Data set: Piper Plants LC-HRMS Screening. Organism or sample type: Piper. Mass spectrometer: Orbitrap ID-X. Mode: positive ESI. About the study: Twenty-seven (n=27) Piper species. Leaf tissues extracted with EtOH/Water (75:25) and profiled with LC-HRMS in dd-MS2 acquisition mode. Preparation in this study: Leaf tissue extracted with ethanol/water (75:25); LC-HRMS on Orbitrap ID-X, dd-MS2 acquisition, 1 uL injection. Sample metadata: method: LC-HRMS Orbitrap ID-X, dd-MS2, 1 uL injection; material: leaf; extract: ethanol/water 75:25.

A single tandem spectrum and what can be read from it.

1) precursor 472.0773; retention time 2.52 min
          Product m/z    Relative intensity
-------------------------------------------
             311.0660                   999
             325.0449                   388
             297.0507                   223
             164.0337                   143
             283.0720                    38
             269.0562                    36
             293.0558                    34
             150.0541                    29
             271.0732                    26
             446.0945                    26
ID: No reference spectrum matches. Tentative formulas, best first: C24H14N3O8+ 0.36.
